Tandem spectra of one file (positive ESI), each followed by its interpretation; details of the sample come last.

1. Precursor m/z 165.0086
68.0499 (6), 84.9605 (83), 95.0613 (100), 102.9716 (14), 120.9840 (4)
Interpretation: No annotation. tR 0.2 min.

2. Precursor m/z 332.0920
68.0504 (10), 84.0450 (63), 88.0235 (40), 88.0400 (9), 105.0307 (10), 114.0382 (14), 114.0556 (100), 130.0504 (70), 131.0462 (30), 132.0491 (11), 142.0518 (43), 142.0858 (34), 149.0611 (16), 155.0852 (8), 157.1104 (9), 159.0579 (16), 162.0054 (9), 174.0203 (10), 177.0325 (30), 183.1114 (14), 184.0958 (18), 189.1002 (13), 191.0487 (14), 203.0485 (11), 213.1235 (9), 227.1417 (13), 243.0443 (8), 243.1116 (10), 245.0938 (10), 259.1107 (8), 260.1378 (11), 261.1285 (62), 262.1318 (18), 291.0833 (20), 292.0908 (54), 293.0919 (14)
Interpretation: Neutral losses: C5H7NO3 to 203.0485. Best ion formula, uncertain: C12H18N3O6S+. A better scan would help confirm this. Estimated probability 0.75. tR 0.7 min.

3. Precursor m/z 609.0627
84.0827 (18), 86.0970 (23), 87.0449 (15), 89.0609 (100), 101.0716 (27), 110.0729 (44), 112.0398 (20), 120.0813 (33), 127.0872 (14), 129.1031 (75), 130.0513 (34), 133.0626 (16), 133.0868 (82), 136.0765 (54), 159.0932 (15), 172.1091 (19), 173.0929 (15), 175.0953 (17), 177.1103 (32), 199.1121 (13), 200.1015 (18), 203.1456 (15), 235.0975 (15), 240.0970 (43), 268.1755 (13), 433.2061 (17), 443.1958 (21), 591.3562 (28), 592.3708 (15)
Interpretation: Fragments with one fitting formula: 120.0813 C8H10N+, 101.0716 C4H9N2O+, 89.0609 C4H9O2+. Often a marker: 120.0813 (phenylalanine immonium), 89.0609 (polyethylene glycol unit); isomers are possible. tR 3.4 min.

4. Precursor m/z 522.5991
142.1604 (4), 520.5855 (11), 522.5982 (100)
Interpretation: Composition C36H76N+; not identified further. A better scan would help confirm this. tR 9.8 min.

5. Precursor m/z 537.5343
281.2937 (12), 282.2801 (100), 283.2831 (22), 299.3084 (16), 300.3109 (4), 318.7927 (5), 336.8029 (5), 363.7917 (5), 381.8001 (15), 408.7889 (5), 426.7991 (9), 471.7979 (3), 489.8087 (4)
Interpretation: [M+H]+ of C34H68N2O2; a weak lead is N-[2-(hexadecanoylamino)ethyl]hexadecanamide, CCCCCCCCCCCCCCCC(=O)NCCNC(=O)CCCCCCCCCCCCCCC or something close to it. Estimated probability 0.66. tR 10.0 min.
Ranked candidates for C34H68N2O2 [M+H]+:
  N-[2-(hexadecanoylamino)ethyl]hexadecanamide, CCCCCCCCCCCCCCCC(=O)NCCNC(=O)CCCCCCCCCCCCCCC, p=0.66
  none of these, p=0.34

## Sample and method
Sample origin: Mus musculus
Instrument: impact
Method: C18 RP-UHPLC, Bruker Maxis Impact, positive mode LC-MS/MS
Tags: GNPS, Metabolomics, mus musculus
Repository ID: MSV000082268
